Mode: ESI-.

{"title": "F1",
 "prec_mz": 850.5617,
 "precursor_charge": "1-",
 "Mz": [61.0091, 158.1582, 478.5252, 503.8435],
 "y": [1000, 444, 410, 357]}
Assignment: Tentative composition C47H81NO10P-. Eluted at 16.6 min.

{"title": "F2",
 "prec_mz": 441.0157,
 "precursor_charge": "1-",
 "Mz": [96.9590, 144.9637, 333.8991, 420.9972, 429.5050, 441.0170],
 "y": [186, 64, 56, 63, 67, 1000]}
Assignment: Reads as inorganic or metal-containing ion. (p = 0.65) The spectrum may be mixed. Eluted at 16.6 min.

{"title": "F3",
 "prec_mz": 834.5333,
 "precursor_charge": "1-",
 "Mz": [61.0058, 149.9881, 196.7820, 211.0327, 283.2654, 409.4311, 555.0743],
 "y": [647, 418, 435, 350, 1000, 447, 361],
 "annotation": ["", "", "", "", "C18H35O2-", "", ""]}
Assignment: A weak lead: PC 36:7, C44H74NO8P, [M+CH3COO]-. A better scan would help confirm this. (p = 0.68). Eluted at 16.7 min.

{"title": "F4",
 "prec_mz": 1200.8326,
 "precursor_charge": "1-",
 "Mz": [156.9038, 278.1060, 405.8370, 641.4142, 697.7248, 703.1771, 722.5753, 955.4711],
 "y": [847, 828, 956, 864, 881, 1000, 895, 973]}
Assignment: Tentative composition C62H110N11O12-. Some main peaks are unassigned, so the spectrum may be mixed. Eluted at 16.9 min.

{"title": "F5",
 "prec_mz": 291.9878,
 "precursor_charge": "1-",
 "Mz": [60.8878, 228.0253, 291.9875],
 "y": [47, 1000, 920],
 "annotation": ["", "C8H4F6N- loss of O2S", "precursor"]}
Assignment: Likely formula C8H5F6NO2S ([M-H]-, ion C8H4F6NO2S-). A better scan would help confirm this. (p = 0.79). Eluted at 17.8 min.
Chance of each structure for C8H5F6NO2S [M-H]-: 3,5-bis(trifluoromethyl)benzenesulfonamide, NS(=O)(=O)c1cc(C(F)(F)F)cc(C(F)(F)F)c1, p=8%; 1-(sulfinoamino)-3,5-bis(trifluoromethyl)benzene, O=S(O)Nc1cc(C(F)(F)F)cc(C(F)(F)F)c1, p=4%; other, p=88%

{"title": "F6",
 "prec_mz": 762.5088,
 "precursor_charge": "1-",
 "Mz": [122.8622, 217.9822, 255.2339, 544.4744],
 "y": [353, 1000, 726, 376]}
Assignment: Tentative composition C43H73NO8P-. Some main peaks are unassigned, so the spectrum may be mixed. Eluted at 18.0 min.

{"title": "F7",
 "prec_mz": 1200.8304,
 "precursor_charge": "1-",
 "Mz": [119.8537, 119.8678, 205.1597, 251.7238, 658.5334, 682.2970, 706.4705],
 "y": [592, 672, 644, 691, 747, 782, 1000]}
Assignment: Tentative composition C62H110N11O12-. A better scan would help confirm this. Some main peaks are unassigned, so the spectrum may be mixed. Eluted at 18.5 min.

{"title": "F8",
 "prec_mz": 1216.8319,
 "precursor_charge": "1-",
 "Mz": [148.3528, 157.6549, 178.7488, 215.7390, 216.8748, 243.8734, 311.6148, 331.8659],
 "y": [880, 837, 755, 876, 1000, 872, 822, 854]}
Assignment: Tentative composition C62H110N11O13-. Some main peaks are unassigned, so the spectrum may be mixed. Eluted at 18.5 min.

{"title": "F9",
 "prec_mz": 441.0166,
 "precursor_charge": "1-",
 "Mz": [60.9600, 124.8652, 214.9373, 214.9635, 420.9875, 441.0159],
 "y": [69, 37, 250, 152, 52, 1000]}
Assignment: Reads as inorganic or metal-containing ion. (p = 0.65). Eluted at 18.9 min.

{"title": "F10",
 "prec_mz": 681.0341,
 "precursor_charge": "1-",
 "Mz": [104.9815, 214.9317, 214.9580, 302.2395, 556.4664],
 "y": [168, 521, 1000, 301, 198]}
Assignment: Reads as inorganic or metal-containing ion. (p = 0.65). Eluted at 19.1 min.

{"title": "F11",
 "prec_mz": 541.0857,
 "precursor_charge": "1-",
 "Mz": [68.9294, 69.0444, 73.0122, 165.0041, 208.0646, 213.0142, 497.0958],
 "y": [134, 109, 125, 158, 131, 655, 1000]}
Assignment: Ranked ion formulas (unconfirmed): C24H21N4O7S2- 0.09. Eluted at 19.5 min.

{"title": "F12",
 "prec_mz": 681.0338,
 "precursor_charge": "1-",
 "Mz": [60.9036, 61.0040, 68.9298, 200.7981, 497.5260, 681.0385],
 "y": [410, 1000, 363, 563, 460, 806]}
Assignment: Reads as inorganic or metal-containing ion. (p = 0.65). Eluted at 19.7 min.

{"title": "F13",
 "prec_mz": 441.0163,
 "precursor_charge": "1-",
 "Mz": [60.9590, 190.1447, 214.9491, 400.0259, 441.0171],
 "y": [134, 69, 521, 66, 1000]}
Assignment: Reads as inorganic or metal-containing ion. (p = 0.65). Eluted at 19.9 min.

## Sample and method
Organism or sample type: Mus musculus
Mass spectrometer: Thermo Q Exactive HF-X Orbitrap
This injection: method: reversed phase C18 lipidomics, positive/negative switching; extract: water/methanol/MTBE liquid-liquid partition; material: liver; strain: C57BL/6J; genotype: wild type; chromatography: Reversed phase; Acquity BEH C18 (100 x 2.1mm, 1.7um)
Project: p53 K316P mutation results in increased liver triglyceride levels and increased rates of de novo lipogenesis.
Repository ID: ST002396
